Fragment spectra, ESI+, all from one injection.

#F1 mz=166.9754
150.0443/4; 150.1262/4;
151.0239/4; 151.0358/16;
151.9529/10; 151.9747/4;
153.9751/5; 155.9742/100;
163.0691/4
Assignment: Likely inorganic or metal-containing ion. This scan alone may not settle the call. Estimated probability 0.78. Retention time: 2.6 min.

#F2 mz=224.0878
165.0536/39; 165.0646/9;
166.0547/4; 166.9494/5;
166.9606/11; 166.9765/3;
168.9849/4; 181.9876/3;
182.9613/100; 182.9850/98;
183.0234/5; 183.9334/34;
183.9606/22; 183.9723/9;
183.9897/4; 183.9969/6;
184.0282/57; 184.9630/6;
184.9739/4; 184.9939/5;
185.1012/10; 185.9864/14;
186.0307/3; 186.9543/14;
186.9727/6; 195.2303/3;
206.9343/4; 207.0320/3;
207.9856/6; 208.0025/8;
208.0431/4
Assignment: Likely inorganic or metal-containing ion. Estimated probability 0.80. Retention time: 2.6 min.

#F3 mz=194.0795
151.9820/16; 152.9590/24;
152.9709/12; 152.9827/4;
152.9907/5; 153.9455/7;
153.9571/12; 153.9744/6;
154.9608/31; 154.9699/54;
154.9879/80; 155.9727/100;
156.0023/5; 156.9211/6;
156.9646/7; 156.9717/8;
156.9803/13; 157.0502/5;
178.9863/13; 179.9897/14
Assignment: Likely inorganic or metal-containing ion. This scan alone may not settle the call. Estimated probability 0.70. Retention time: 2.6 min.

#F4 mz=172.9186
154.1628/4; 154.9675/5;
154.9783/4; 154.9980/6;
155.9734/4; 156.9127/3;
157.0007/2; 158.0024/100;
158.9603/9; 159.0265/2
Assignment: Likely inorganic or metal-containing ion. This scan alone may not settle the call. Estimated probability 0.78. Retention time: 2.6 min.

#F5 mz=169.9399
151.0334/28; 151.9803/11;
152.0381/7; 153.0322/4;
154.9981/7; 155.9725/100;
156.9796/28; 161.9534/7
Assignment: Likely inorganic or metal-containing ion. Estimated probability 0.80. Retention time: 2.6 min.

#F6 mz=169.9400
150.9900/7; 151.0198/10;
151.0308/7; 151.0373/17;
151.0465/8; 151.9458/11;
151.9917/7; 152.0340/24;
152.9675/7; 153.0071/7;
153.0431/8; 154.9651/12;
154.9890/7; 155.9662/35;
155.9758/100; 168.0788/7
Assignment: Likely inorganic or metal-containing ion. This scan alone may not settle the call. Estimated probability 0.78. Retention time: 2.6 min.

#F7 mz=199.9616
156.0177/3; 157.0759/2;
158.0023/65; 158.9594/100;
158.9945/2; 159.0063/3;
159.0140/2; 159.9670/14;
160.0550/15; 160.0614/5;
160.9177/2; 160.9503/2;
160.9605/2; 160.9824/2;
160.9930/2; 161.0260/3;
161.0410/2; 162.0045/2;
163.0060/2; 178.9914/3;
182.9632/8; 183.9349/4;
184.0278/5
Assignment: Likely inorganic or metal-containing ion. Estimated probability 0.80. Retention time: 2.6 min.

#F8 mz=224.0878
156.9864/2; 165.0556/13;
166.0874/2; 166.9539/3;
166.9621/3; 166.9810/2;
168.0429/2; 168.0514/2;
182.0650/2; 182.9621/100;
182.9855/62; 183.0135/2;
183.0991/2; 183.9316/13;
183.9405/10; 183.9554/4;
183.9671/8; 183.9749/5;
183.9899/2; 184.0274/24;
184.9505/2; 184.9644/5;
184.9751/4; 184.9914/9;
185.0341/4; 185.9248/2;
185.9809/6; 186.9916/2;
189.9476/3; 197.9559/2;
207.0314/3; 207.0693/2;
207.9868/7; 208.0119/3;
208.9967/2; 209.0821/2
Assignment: Likely inorganic or metal-containing ion. Estimated probability 0.80. Retention time: 2.6 min.

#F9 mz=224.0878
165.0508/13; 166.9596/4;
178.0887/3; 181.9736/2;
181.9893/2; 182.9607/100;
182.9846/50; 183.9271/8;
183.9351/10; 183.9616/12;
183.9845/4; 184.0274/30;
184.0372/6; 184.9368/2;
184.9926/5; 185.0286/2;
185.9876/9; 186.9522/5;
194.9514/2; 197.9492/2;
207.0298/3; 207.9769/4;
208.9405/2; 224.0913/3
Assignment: Likely inorganic or metal-containing ion. Estimated probability 0.80. Retention time: 2.5 min.

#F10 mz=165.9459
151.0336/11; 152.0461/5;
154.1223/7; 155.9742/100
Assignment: Likely inorganic or metal-containing ion. This scan alone may not settle the call. Estimated probability 0.71. Retention time: 2.6 min.

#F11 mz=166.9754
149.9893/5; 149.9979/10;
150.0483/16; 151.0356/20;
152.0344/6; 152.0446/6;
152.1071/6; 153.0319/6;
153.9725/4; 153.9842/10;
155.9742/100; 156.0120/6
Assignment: Likely inorganic or metal-containing ion. Estimated probability 0.80. Retention time: 2.6 min.

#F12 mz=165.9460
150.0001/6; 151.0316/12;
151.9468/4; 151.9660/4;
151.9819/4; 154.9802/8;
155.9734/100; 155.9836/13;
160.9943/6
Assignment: Likely inorganic or metal-containing ion. This scan alone may not settle the call. Estimated probability 0.55. Retention time: 2.6 min.

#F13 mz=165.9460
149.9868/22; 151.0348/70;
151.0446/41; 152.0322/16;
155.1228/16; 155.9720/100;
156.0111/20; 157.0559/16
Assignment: Likely inorganic or metal-containing ion. This scan alone may not settle the call. Estimated probability 0.55. Retention time: 2.5 min.

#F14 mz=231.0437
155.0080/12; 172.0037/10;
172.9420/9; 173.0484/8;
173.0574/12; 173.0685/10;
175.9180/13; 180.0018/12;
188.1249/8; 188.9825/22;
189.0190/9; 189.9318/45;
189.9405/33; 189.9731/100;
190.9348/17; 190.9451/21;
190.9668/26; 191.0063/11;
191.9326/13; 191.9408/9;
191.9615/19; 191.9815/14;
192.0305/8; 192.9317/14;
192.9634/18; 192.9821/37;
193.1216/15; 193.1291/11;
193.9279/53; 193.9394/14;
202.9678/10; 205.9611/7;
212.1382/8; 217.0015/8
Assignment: Likely inorganic or metal-containing ion. Estimated probability 0.65. Retention time: 2.6 min.

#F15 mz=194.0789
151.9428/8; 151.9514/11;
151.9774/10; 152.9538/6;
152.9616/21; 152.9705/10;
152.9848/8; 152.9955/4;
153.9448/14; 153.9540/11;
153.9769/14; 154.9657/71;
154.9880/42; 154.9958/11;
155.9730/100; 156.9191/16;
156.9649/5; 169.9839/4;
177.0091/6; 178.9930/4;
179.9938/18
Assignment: Likely inorganic or metal-containing ion. This scan alone may not settle the call. Estimated probability 0.71. Retention time: 2.5 min.

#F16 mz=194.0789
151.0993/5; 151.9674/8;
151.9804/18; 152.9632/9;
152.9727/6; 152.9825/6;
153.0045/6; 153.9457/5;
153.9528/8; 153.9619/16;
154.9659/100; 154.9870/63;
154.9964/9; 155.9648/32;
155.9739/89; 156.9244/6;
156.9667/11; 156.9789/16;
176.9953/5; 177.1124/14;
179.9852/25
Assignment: Likely inorganic or metal-containing ion. This scan alone may not settle the call. Estimated probability 0.73. Retention time: 2.6 min.

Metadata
Source: Zostera marina
Method: UPLC-QTOF DDA MS/MS, 1 uL injection
Extract: leaf surface, isopropanol dipping
Material: leaf
Project: Zostera 171106 CDWpeak 150-1200mz
Tags: seagrass
